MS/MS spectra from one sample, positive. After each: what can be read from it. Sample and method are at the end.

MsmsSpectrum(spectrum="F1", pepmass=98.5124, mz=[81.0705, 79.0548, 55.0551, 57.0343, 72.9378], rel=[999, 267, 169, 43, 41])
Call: Unknown. The spectrum may be mixed. Elutes at 1082 s. Energy setting: 55.

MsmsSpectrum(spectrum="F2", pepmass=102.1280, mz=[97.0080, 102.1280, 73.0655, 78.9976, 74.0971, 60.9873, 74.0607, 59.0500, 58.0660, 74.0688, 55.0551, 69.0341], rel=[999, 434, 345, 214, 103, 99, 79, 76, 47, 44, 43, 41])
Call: Tentative composition C6H16N+. The call may need more than this one scan. Much of the strong signal is not assigned to this ion. The spectrum may be mixed. Elutes at 1083 s. Energy setting: 55.

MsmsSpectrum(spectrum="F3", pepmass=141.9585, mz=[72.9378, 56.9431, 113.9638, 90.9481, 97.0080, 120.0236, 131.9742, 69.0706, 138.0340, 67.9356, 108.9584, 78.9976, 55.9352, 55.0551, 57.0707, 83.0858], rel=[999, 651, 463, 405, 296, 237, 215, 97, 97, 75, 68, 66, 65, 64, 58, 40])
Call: Reads as inorganic or metal-containing ion. Confidence 0.80. Elutes at 1083 s. Energy setting: 55.

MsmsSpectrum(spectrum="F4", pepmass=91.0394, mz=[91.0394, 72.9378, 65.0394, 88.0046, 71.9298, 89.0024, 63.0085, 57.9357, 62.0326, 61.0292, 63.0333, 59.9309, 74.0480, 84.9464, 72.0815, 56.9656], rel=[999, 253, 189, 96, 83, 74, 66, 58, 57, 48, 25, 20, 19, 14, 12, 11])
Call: Neutral losses: C2H4 to 63.0085, CH2O to 61.0292. Elutes at 1084 s. Energy setting: 55.

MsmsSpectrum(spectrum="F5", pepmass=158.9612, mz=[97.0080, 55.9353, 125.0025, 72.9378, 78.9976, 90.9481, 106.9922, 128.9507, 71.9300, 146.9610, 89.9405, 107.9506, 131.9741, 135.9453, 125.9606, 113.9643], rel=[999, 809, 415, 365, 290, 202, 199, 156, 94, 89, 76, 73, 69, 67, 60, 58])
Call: Reads as inorganic or metal-containing ion. Confidence 0.80. Elutes at 1085 s. Energy setting: 55.

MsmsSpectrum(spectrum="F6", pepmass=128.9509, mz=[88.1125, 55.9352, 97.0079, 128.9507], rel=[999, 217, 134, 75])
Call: Reads as iron adduct ion (FeC2H3NO2+). Confidence 0.97. Elutes at 1086 s. Energy setting: 55.

MsmsSpectrum(spectrum="F7", charge_state="1+", pepmass=89.0602, mz=[61.0292, 87.0045, 72.9378, 89.0602, 71.9300, 72.0450, 71.0499], rel=[999, 273, 268, 56, 55, 53, 42], assignment=["C2H5O2+ (loss of C2H4)", "", "", "C4H9O2+ (precursor)", "", "", "C4H7O+ (loss of H2O)"])
Call: C4H9O2+; most likely C4H8O2 as [M+H]+. No structure assigned. Confidence 0.74. Elutes at 1087 s. Energy setting: 55.
Possible structures for C4H8O2 [M+H]+ (probability): 29% Ethyl acetate, CCOC(C)=O; 5% 2-methyloxetan-2-ol, CC1(O)CCO1; 4% 2-methoxy-3-methyloxirane, COC1OC1C; 62% none of these

MsmsSpectrum(spectrum="F8", charge_state="1+", pepmass=171.1490, mz=[72.0451, 89.0714, 55.0551, 83.0860, 171.1491, 148.9768, 69.0706, 139.0181, 107.9507], rel=[999, 362, 293, 245, 64, 52, 47, 46, 45], assignment=["C3H6NO+ (loss of C6H13N)", "C3H9N2O+ (loss of C6H10)", "C4H7+", "C6H11+ (loss of C3H8N2O)", "C9H19N2O+ (precursor)", "", "C5H9+", "", ""])
Call: C9H19N2O+; most likely C9H18N2O as [M+H]+. No structure assigned. Confidence 0.87. Elutes at 1088 s. Energy setting: 55.
Possible structures for C9H18N2O [M+H]+ (probability): 27% 3-Cyclohexyl-1,1-dimethylurea, CN(C)C(=O)NC1CCCCC1; 73% none of these

MsmsSpectrum(spectrum="F9", pepmass=99.0808, mz=[81.0704, 79.0548, 55.0551, 99.0807, 82.0737, 57.0344], rel=[999, 254, 167, 156, 64, 46], assignment=["C6H9+ (loss of H2O)", "", "C4H7+ (loss of C2H4O)", "C6H11O+ (precursor)", "", "C3H5O+ (loss of C3H6)"])
Call: C6H11O+; most likely C6H10O as [M+H]+. No structure assigned. Confidence 0.79. Elutes at 1089 s. Energy setting: 55.
Possible structures for C6H10O [M+H]+ (probability): 25% Cyclohexanone, O=C1CCCCC1; 8% 3-methylcyclopentanone, CC1CCC(=O)C1; 7% 4-hexen-3-one, CC=CC(=O)CC; 60% none of these

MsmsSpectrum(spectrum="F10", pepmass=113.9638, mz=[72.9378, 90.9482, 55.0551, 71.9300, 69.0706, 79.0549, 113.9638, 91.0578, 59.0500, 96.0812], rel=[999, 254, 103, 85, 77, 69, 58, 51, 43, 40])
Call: Reads as iron adduct ion (FeC2H4NO+). Confidence 0.97. Elutes at 1090 s. Energy setting: 55.

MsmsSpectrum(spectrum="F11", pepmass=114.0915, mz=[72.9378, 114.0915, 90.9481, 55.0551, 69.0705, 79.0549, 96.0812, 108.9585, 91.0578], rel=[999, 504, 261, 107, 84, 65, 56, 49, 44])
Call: Tentative composition C6H12NO+. Much of the strong signal is not assigned to this ion. The spectrum may be mixed. Elutes at 1090 s. Energy setting: 55.

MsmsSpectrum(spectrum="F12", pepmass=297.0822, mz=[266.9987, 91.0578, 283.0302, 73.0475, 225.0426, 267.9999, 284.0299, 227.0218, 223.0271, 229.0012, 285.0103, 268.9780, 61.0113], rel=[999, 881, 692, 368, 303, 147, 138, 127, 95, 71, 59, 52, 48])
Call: Reads as siloxane background ion. Confidence 0.95. Elutes at 1091 s. Energy setting: 55.

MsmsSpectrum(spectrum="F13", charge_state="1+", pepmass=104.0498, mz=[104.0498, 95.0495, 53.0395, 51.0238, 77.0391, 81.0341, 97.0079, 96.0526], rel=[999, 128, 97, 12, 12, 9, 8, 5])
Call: By mass alone: 77.0391 C6H5+. Elutes at 1091 s. Energy setting: 55.

MsmsSpectrum(spectrum="F14", charge_state="1+", pepmass=130.1590, mz=[88.1126, 130.1590, 71.9300, 97.0079], rel=[999, 769, 72, 65], assignment=["C5H14N+ (loss of C3H6)", "C8H20N+ (precursor)", "", ""])
Call: The ion is C8H20N+. Class: Organonitrogen compounds. A better scan would help confirm this. Confidence 0.98. Elutes at 1091 s. Energy setting: 55.

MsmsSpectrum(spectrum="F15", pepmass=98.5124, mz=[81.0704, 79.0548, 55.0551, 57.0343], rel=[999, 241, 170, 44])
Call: Not annotated. The spectrum may be mixed. Elutes at 1092 s. Energy setting: 55.

MsmsSpectrum(spectrum="F16", pepmass=101.0964, mz=[73.0655, 97.0080, 78.9977, 59.0500, 69.0342, 55.0551, 60.9872, 82.0737, 57.0707, 74.0971, 74.0607], rel=[999, 699, 179, 167, 136, 121, 94, 61, 57, 54, 50], assignment=["C4H9O+ (loss of C2H4)", "", "", "C3H7O+ (loss of C3H6)", "", "C4H7+ (loss of C2H6O)", "", "", "C4H9+ (loss of C2H4O)", "", ""])
Call: Tentative composition C6H13O+. Confidence 0.90. The spectrum may be mixed. Elutes at 1093 s. Energy setting: 55.
Possible structures for C6H12O [M+H]+ (probability): 30% 2-Methylpentanal, CCCC(C)C=O; 10% 2-Hexanone, CCCCC(C)=O; 5% 2-ethyl-2-methylcyclopropan-1-ol, CCC1(C)CC1O; 3% 1-ethoxy-2-methylcyclopropane, CCOC1CC1C; 52% none of these

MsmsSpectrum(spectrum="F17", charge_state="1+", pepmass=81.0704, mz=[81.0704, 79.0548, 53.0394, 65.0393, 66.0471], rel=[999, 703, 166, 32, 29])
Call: Neutral losses: C2H4 to 53.0394. By mass alone: 79.0548 C6H7+. Elutes at 1093 s. Energy setting: 55.

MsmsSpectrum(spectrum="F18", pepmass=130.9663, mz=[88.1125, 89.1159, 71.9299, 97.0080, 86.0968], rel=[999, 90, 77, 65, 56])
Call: No annotation. The spectrum may be mixed. Elutes at 1094 s. Energy setting: 55.

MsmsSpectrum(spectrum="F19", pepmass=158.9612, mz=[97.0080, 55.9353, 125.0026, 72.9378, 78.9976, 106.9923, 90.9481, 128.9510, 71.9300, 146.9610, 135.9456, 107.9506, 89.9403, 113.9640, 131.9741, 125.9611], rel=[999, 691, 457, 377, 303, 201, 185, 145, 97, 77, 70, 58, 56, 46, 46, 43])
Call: Reads as inorganic or metal-containing ion. Confidence 0.80. Elutes at 1094 s. Energy setting: 55.

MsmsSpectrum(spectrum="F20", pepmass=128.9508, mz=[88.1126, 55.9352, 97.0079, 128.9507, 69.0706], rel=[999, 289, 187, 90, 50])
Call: Reads as iron adduct ion (FeC2H3NO2+). Confidence 0.97. Elutes at 1095 s. Energy setting: 55.

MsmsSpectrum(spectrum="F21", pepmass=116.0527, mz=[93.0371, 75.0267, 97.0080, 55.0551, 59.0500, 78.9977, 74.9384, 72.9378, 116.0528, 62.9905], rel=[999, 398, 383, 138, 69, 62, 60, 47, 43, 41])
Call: Tentative composition C5H10NS+. Much of the strong signal is not assigned to this ion. Elutes at 1096 s. Energy setting: 55.

MsmsSpectrum(spectrum="F22", charge_state="1+", pepmass=89.0602, mz=[61.0292, 72.9378, 87.0045, 89.0602, 71.9300, 72.0452], rel=[999, 235, 202, 62, 58, 54], assignment=["C2H5O2+ (loss of C2H4)", "", "", "C4H9O2+ (precursor)", "", ""])
Call: C4H9O2+; most likely C4H8O2 as [M+H]+. No structure assigned. Confidence 0.74. Elutes at 1097 s. Energy setting: 55.
Possible structures for C4H8O2 [M+H]+ (probability): 29% Ethyl acetate, CCOC(C)=O; 5% 2-methyloxetan-2-ol, CC1(O)CCO1; 4% 2-methoxy-3-methyloxirane, COC1OC1C; 62% none of these

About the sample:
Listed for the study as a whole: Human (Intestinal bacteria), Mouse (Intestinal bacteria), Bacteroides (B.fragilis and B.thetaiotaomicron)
Mass spectrometer: Thermo Q-Exactive HF
Run details: method: Fmoc-derivatization-LC-HRMS; time: 24 h; treatment: 13C-labelled inulin tracer; material: culture medium supernatant
Data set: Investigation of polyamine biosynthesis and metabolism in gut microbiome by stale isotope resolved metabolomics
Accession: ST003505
